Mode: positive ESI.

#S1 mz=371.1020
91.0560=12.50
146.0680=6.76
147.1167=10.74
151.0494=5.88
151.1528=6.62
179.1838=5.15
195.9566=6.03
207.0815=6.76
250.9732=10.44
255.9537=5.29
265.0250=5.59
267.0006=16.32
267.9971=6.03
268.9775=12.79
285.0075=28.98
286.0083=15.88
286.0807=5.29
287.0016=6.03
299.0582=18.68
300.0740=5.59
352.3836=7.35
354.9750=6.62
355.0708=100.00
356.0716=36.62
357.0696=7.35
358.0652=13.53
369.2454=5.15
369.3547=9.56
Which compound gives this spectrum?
Likely siloxane background ion. Estimated probability 0.95. RT 820 s.

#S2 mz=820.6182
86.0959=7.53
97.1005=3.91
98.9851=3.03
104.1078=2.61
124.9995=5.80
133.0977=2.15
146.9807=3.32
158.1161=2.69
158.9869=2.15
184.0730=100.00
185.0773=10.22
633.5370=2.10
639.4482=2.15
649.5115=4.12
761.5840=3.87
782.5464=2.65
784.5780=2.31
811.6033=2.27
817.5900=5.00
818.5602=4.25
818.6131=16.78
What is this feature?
Likely formula C48H86NO7P ([M+H]+, ion C48H87NO7P+). Class: Glycerophospholipids. A better scan would help confirm this. Estimated probability 0.91. RT 818 s.
Peak assignments: 86.0959: C5H12N+; 124.9995: C2H6O4P+

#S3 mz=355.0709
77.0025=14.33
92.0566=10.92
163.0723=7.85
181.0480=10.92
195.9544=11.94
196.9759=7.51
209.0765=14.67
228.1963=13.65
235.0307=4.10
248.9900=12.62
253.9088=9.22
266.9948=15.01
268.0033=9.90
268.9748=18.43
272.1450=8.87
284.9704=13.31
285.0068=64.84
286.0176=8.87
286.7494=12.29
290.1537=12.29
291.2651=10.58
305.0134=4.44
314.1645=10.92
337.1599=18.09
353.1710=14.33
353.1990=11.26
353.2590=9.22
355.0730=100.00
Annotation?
Tentative composition C19H16O5P+. Possibly formed in the source. Some main peaks are unassigned, so the spectrum may be mixed. RT 821 s.

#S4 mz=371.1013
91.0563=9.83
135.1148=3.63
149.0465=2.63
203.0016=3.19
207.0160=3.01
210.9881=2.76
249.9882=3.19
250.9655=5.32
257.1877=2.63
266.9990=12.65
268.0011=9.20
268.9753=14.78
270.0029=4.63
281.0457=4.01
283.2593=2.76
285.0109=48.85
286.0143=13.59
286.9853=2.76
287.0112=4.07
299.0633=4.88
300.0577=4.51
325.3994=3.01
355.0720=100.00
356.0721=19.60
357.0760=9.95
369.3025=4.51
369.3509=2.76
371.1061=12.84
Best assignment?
Likely siloxane background ion. Estimated probability 0.95. RT 822 s.

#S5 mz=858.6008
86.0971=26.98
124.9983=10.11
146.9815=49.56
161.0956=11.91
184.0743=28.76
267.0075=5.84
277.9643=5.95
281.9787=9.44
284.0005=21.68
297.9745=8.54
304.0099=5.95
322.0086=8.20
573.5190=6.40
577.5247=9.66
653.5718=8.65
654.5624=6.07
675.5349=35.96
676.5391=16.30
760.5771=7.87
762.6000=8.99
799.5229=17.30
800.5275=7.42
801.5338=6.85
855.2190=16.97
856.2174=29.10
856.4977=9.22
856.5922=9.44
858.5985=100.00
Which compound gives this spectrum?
Probably PC 40:5, C48H86NO8P, as [M+Na]+. Estimated probability 0.75. RT 816 s.
Peak assignments: 86.0971: C5H12N+; 146.9815: C2H5NaO4P+; 161.0956: C11H13O+; 322.0086: C11H10NNaO7P+; 573.5190: C36H70NaO3+; 577.5247: C40H67NO+•; 799.5229: C45H77NaO8P+; 858.5985: C48H86NNaO8P+ (precursor)

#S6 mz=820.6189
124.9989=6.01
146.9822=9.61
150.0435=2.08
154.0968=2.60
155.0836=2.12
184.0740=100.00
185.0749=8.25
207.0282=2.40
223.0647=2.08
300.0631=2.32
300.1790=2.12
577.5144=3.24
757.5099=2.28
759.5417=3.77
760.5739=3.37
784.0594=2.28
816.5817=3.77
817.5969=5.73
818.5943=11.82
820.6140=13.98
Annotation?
Likely formula C48H86NO7P ([M+H]+, ion C48H87NO7P+). Class: Glycerophospholipids. A better scan would help confirm this. Estimated probability 0.91. RT 817 s.
Peak assignments: 124.9989: C2H6O4P+; 820.6140: C48H87NO7P+ (precursor)

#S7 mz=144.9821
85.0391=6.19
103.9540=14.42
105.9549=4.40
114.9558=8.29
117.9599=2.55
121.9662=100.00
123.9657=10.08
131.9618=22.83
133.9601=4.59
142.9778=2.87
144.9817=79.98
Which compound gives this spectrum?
Likely inorganic or metal-containing ion. Estimated probability 0.80. RT 808 s.

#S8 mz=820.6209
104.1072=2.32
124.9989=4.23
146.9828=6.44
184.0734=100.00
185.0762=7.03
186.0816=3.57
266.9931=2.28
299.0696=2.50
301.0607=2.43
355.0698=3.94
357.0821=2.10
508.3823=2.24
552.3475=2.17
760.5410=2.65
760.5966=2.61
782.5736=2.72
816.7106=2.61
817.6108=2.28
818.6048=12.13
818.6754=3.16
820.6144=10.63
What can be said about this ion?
Likely formula C48H86NO7P ([M+H]+, ion C48H87NO7P+). Class: Glycerophospholipids. Estimated probability 0.79. RT 814 s.
Peak assignments: 124.9989: C2H6O4P+; 820.6144: C48H87NO7P+ (precursor)

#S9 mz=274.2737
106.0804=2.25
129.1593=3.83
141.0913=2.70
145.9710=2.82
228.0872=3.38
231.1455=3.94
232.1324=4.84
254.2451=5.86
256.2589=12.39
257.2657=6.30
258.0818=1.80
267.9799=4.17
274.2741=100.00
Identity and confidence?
Tentative composition C16H36NO2+. RT 817 s.

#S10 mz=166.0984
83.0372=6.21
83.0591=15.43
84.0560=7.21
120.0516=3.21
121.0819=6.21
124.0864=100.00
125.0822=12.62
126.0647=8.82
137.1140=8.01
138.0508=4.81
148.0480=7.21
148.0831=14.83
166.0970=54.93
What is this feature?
Likely formula C8H11N3O ([M+H]+, ion C8H12N3O+). A better scan would help confirm this. Estimated probability 0.74. RT 814 s.
Peak assignments: 84.0560: C3H6N3+; 124.0864: C6H10N3+; 166.0970: C8H12N3O+ (precursor)
Structure candidates for C8H11N3O [M+H]+, most likely first: N-(2,5-dimethylpyrimidin-4-yl)acetamide, CC(=O)Nc1nc(C)ncc1C (in silico): 0.07; CC(=O)Nc1cnc(C)nc1C (in silico): 0.03; CC(=O)Nc1nc(C)cnc1C (in silico): 0.03; not listed: 0.87

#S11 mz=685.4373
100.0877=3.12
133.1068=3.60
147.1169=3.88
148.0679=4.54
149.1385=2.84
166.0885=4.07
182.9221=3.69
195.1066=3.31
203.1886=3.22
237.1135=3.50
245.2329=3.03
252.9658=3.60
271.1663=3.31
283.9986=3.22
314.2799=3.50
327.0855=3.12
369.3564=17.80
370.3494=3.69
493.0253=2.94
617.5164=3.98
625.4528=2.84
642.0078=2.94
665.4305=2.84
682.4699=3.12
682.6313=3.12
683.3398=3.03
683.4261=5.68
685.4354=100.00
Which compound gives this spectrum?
Ion formula C42H63NaO4P+; adduct and structure open. This ion alone may not settle the call. RT 816 s.

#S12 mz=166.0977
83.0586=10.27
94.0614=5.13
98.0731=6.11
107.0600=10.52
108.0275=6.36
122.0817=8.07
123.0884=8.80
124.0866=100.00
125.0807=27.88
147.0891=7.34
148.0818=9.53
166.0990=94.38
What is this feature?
Neutral losses: C2H2O to 124.0866. Candidate ion formulas, none certain: C8H12N3O+ (39% of fragment height). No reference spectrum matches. RT 813 s.

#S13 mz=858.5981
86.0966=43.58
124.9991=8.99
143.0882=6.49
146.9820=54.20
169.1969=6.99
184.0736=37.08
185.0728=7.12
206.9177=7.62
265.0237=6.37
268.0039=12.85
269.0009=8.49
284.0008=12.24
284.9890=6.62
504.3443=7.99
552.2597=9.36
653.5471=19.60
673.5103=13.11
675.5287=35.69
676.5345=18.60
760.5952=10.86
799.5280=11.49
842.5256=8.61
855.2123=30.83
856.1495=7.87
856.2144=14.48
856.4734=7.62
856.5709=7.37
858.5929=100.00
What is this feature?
Probably PC 40:5, C48H86NO8P, as [M+Na]+. Estimated probability 0.75. RT 814 s.
Peak assignments: 86.0966: C5H12N+; 146.9820: C2H5NaO4P+; 265.0237: C10H11NaO5P+; 760.5952: C44H84NNaO5P+; 799.5280: C45H77NaO8P+; 858.5929: C48H86NNaO8P+ (precursor)

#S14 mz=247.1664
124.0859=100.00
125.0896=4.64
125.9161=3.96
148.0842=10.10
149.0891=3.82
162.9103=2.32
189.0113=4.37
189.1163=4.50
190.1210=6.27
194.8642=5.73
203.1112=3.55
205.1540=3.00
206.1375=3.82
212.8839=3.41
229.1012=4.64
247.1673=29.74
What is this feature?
Tentative composition C12H19N6+. A better scan would help confirm this. RT 811 s.

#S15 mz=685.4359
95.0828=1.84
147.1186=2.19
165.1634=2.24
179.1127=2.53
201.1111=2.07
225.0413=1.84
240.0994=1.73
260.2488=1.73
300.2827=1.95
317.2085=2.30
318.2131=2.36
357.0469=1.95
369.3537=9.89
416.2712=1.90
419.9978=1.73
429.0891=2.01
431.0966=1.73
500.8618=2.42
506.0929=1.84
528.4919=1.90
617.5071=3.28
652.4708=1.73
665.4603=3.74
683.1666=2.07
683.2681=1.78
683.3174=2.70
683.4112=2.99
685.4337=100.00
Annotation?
Ion formula C42H63NaO4P+; adduct and structure open. This ion alone may not settle the call. RT 817 s.

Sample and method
Instrument: maXis 4G
This injection: run type: blank
Study: Nobel twin study blood plasma
Keywords: blood, serum, twins, NAFLD, Cirrhosis
Repository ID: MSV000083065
